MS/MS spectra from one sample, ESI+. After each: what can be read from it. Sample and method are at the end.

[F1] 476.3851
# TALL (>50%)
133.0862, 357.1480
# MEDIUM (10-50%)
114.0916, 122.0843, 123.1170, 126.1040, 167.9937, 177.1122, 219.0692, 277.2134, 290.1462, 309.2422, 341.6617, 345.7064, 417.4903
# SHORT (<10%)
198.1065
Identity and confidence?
Small ions: 133.0862 C6H13O3+, 123.1170 C9H15+, 114.0916 C6H12NO+. Often a marker: 133.0862 (polyethylene glycol unit); isomers are possible. RT 843 s.

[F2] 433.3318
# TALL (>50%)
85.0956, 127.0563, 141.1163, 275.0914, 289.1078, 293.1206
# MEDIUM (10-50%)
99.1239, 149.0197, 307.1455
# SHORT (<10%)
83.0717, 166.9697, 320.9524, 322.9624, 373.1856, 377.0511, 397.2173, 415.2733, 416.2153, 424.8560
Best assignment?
Ion formula C27H45O4+; adduct and structure open. This scan alone may not settle the call. Some main peaks are unassigned, so the spectrum may be mixed. RT 845 s.

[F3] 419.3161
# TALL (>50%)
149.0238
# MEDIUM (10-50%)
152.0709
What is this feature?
Likely formula C26H42O4 ([M+H]+, ion C26H43O4+). Likely class: Benzene and substituted derivatives. RT 847 s.
Possible structures for C26H42O4 [M+H]+ (probability): 30% Diisononyl phthalate, CC(C)CCCCCCOC(=O)c1ccccc1C(=O)OCCCCCCC(C)C; 6% CCCCC(C)COC(=O)c1ccccc1C(=O)OCCC(C)CC(C)CCCC; 4% Dinonyl phthalate, CCCCCCCCCOC(=O)c1ccccc1C(=O)OCCCCCCCCC; 4% 2-O-butan-2-yl 1-O-tetradecyl benzene-1,2-dicarboxylate, CCCCCCCCCCCCCCOC(=O)c1ccccc1C(=O)OC(C)CC; 4% Octyl decyl phthalate, CCCCCCCCCCOC(=O)c1ccccc1C(=O)OCCCCCCCC; 52% other
Fragment ions: m/z 149.0238 C8H5O3+

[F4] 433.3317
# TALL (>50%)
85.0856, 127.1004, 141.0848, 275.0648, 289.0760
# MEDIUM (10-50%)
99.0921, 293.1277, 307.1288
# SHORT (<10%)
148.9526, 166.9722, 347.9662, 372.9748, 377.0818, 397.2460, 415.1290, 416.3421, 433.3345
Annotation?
Ion formula probably C27H45O4+. This scan alone may not settle the call. Some main peaks are unassigned, so the spectrum may be mixed. RT 853 s.

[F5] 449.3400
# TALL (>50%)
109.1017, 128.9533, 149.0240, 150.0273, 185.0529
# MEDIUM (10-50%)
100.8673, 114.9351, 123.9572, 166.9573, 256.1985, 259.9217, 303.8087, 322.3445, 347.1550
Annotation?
Ion formula probably C26H45N2O4+. This scan alone may not settle the call. RT 857 s.

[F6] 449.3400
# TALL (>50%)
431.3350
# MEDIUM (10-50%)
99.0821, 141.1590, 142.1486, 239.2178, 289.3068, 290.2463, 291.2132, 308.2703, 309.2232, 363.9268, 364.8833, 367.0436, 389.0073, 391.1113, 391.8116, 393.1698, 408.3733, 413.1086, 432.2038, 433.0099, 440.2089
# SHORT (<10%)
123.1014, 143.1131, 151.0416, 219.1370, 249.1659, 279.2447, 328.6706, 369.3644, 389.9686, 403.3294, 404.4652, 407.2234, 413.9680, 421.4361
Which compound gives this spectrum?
Ion formula probably C26H45N2O4+. This scan alone may not settle the call. Some main peaks are unassigned, so the spectrum may be mixed. RT 858 s.

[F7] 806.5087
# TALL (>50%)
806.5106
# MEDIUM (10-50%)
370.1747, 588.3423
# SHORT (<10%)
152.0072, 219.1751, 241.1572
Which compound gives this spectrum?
Tentatively CC(C)Cc1cc(Cn2c(=O)n(Cc3cc(CC(C)C)c(O)c(C(C)(C)C)c3)c(=O)n(Cc3cc(CC(C)C)c(O)c(C(C)(C)C)c3)c2=O)cc(C(C)(C)C)c1O or a related isomer (C48H69N3O6, [M+Na]+). Likely class: Benzene and substituted derivatives. RT 863 s.
Possible structures for C48H69N3O6 [M+Na]+ (probability): 30% Irganox 3114, CC(C)(C)c1cc(Cn2c(=O)n(Cc3cc(C(C)(C)C)c(O)c(C(C)(C)C)c3)c(=O)n(Cc3cc(C(C)(C)C)c(O)c(C(C)(C)C)c3)c2=O)cc(C(C)(C)C)c1O; 3% CC(C)Cc1cc(Cn2c(=O)n(Cc3cc(CC(C)C)c(O)c(C(C)(C)C)c3)c(=O)n(Cc3cc(CC(C)C)c(O)c(C(C)(C)C)c3)c2=O)cc(C(C)(C)C)c1O; 67% other
Fragment ions: m/z 152.0072 C3H3N3NaO3+; m/z 219.1751 C15H23O+; m/z 241.1572 C15H22NaO+; m/z 370.1747 C18H25N3NaO4+; m/z 806.5106 C48H69N3NaO6+ (precursor)

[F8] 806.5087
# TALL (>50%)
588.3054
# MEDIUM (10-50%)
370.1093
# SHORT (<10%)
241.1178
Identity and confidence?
Likely formula C48H69N3O6 ([M+Na]+, ion C48H69N3NaO6+). Likely class: Benzene and substituted derivatives. This scan alone may not settle the call. RT 863 s.
Possible structures for C48H69N3O6 [M+Na]+ (probability): 30% Irganox 3114, CC(C)(C)c1cc(Cn2c(=O)n(Cc3cc(C(C)(C)C)c(O)c(C(C)(C)C)c3)c(=O)n(Cc3cc(C(C)(C)C)c(O)c(C(C)(C)C)c3)c2=O)cc(C(C)(C)C)c1O; 70% other
Fragment ions: m/z 241.1178 C11H17N2O4+; m/z 370.1093 C23H16NO4+

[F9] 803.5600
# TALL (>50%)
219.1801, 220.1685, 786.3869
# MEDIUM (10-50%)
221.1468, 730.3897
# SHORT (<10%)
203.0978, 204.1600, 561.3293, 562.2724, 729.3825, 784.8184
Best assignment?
Ion formula probably C48H73N4O6+. What was isolated is the M+2 isotope of that ion. RT 864 s.

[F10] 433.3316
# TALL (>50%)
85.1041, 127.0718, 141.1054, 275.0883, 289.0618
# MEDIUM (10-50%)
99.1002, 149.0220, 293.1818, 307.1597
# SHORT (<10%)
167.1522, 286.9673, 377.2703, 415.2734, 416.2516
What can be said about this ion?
Ion formula probably C27H45O4+. This scan alone may not settle the call. Some main peaks are unassigned, so the spectrum may be mixed. RT 869 s.

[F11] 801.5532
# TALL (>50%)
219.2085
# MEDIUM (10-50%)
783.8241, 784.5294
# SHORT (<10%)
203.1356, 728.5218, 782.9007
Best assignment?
Ion formula probably C48H73N4O6+. This scan alone may not settle the call. RT 872 s.

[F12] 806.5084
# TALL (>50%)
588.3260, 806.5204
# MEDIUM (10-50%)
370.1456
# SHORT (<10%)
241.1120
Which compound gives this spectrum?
Ion formula probably C48H69N3NaO6+. This scan alone may not settle the call. RT 873 s.

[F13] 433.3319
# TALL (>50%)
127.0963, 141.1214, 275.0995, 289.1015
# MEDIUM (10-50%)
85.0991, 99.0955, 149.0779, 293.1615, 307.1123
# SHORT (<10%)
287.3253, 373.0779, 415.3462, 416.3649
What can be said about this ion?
Ion formula probably C27H45O4+. This scan alone may not settle the call. Some main peaks are unassigned, so the spectrum may be mixed. RT 892 s.

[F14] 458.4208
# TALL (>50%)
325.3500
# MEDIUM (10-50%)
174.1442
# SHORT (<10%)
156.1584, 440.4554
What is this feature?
Ion formula C27H56NO4+; adduct and structure open. This scan alone may not settle the call. Some main peaks are unassigned, so the spectrum may be mixed. RT 896 s.

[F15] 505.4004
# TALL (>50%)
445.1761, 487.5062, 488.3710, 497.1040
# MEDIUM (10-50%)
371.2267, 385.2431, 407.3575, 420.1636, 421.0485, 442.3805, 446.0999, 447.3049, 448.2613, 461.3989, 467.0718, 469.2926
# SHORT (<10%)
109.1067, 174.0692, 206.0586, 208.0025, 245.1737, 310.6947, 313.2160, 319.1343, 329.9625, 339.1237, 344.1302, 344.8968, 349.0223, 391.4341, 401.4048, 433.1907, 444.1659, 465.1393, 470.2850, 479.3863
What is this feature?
Ion formula probably C30H53N2O4+. This scan alone may not settle the call. Some main peaks are unassigned, so the spectrum may be mixed. RT 900 s.

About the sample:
Species: Homo sapiens
Instrument: LTQ Velos ETD
Clinical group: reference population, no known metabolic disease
Method: LC-MS/MS lipidomics, positive mode
Material: cerebrospinal fluid
Dataset: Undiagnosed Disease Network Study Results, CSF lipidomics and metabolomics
